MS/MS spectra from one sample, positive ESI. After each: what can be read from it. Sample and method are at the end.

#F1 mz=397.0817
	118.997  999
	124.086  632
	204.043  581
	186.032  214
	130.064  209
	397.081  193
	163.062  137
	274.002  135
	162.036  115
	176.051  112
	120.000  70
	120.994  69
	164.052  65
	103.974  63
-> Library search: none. Ranked ion formulas (unconfirmed): C15H17N4O7S+, score 0.10. Fragments with one fitting formula: 130.064 C9H8N+, 124.086 C6H10N3+. Possible markers: 130.064 (indole methylene). RT 5.9 min.

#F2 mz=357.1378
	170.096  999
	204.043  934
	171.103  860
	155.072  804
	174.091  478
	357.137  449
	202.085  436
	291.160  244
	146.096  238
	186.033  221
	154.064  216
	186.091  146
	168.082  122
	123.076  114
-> Ion formula probably C18H21N4O2S+. (p = 0.50). RT 6.1 min.
Peaks:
- 146.096 = C10H12N+
- 155.072 = C11H9N+•
- 170.096 = C12H12N+
- 171.103 = C12H13N+•
- 174.091 = C11H12NO+
- 186.091 = C12H12NO+
- 202.085 = C12H12NO2+
- 291.160 = C18H19N4+ (loss of H2O2S)
- 357.137 = precursor

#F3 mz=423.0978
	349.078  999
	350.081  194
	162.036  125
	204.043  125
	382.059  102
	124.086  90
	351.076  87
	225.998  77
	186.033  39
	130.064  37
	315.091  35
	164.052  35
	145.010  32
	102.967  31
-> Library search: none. Ranked ion formulas (unconfirmed): C20H20N2NaO5S+, score 0.11. Fragments with one fitting formula: 124.086 C6H10N3+. RT 6.3 min.

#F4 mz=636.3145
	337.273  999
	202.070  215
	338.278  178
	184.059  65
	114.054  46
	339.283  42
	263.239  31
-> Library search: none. Ranked ion formulas (unconfirmed): C36H46NO9+, score 0.27. RT 6.6 min.

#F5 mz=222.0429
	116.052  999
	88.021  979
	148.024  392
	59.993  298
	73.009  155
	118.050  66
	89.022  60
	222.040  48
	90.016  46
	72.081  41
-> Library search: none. Ranked ion formulas (unconfirmed): C7H12NO5S+, score 0.82. If right, neutral C7H11NO5S, [M+H]+. Under C7H12NO5S+: fragment formulas: 148.024 C4H6NO5+, 118.050 C4H8NO3+, 116.052 C5H10NS+, 88.021 C3H6NS+, 73.009 C3H5S+, 72.081 C4H10N+. RT 6.7 min.

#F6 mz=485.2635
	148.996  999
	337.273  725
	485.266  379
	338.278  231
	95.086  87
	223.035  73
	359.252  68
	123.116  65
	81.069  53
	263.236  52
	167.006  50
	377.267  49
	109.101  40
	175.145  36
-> [M+Na]+ of C23H43O7P; a weak lead is CCCCCC=CCC=CCCCCCCCC(=O)OCC(O)COP(=O)(O)OCC or something close to it. Class: Glycerophospholipids. (p = 0.52). RT 7.4 min.
Peaks:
- 81.069 = C6H9+
- 95.086 = C7H11+
- 109.101 = C8H13+
- 123.116 = C9H15+
- 148.996 = C2H7NaO4P+
- 263.236 = C18H31O+
- 337.273 = C21H37O3+
- 359.252 = C21H36NaO3+
- 377.267 = C23H37O4+
- 485.266 = precursor
Candidates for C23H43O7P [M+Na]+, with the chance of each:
- CCCCCC=CCC=CCCCCCCCC(=O)OCC(O)COP(=O)(O)OCC, p=0.35
- CCCCCC=CCC=CCCCCCCCC(=O)OCC(O)COP(=O)(OC)OC (in silico), p=0.07
- none of these, p=0.58

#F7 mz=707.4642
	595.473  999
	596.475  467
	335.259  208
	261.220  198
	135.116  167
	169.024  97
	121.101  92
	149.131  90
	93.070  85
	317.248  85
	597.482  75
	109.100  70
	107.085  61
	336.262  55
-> Composition C40H68O8P+; not identified further. RT 9.0 min.

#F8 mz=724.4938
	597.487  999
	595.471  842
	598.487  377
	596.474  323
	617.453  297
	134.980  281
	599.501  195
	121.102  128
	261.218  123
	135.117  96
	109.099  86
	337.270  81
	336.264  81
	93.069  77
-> Ion formula probably C41H72O8P+. The selected precursor is its M+1 isotope peak. (p = 0.51). RT 9.3 min.

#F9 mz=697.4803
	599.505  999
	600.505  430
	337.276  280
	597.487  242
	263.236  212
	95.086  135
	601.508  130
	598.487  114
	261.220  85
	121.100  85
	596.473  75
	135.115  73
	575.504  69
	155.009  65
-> Composition C39H70O8P+; not identified further. RT 9.4 min.

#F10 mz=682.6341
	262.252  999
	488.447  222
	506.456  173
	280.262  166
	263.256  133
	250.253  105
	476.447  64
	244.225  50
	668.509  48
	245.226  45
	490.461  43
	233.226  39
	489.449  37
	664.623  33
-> C42H84NO5+; most likely C42H83NO5 as [M+H]+. No structure assigned. (p = 0.86). RT 9.4 min.
Peaks:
- 244.225 = C14H30NO2+
- 245.226 = C18H29+
- 250.253 = C17H32N+
- 262.252 = C18H32N+
- 280.262 = C18H34NO+

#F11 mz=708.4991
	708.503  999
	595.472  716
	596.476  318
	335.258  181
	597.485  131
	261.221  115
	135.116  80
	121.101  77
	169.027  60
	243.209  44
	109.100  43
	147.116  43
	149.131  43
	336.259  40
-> A weak lead: HexCer 32:2;O3, C38H71NO9, [M+Na]+. This ion alone may not settle the call. (p = 0.56). RT 9.4 min.
Peaks:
- 109.100 = C8H13+
- 121.101 = C9H13+
- 135.116 = C10H15+
- 147.116 = C11H15+
- 149.131 = C11H17+
- 243.209 = C18H27+
- 261.221 = C18H29O+
- 335.258 = C21H35O3+
- 595.472 = C32H67O9+
- 597.485 = C37H66NaO4+
- 708.503 = precursor

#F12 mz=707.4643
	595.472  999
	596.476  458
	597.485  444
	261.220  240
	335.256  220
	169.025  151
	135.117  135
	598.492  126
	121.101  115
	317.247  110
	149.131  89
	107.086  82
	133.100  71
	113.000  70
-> C40H68O8P+; most likely C40H67O8P as [M+H]+. No structure assigned. Class: Glycerophospholipids. (p = 0.98). RT 9.5 min.
Peaks:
- 107.086 = C8H11+
- 113.000 = CH6O4P+
- 121.101 = C9H13+
- 133.100 = C10H13+
- 135.117 = C10H15+
- 149.131 = C11H17+
- 169.025 = C4H10O5P+
- 261.220 = C18H29O+
- 317.247 = C21H33O2+
- 335.256 = C21H35O3+
- 595.472 = C39H63O4+
- 597.485 = C39H65O4+
Candidates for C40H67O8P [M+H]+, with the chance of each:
- CCC=CCC=CCC=CCCCCCCCC(=O)OCC(COP(=O)(O)OC)OC(=O)CCCCCCCC=CCC=CCC=CCC, p=0.30
- CCC=CCC=CCC=CCCCCCCCCCC(=O)OC(COC(=O)CCCCCC=CCC=CCC=CCC)COP(=O)(O)OC, p=0.06
- none of these, p=0.64

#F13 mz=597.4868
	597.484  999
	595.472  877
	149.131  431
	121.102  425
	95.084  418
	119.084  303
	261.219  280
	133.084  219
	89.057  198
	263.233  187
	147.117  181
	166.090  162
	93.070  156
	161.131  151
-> Ion formula probably C39H65O4+. A better scan would help confirm this. RT 9.6 min.

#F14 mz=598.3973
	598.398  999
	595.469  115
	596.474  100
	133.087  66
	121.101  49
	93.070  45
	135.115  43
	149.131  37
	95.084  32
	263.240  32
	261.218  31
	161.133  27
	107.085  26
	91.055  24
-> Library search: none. No formula scored well. Fragments with one fitting formula: 149.131 C11H17+, 135.115 C10H15+, 121.101 C9H13+, 107.085 C8H11+, 95.084 C7H11+, 93.070 C7H9+. RT 9.6 min.

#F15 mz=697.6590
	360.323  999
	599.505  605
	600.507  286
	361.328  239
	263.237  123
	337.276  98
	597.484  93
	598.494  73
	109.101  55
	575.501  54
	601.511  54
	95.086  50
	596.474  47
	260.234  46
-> Ion formula probably C44H86N2NaO2+. This ion alone may not settle the call. RT 9.8 min.

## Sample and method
Source given for the study: food metagenome
Acquired on: maXis
Sample metadata: food source: plant; extract: ethanol-water (19:1); material: Red garlic Nubia; method: C18 reverse phase UHPLC, maXis Impact HD, ESI positive, LC-MS/MS
Dataset: GFOP - Food - Italy - Italy plate1
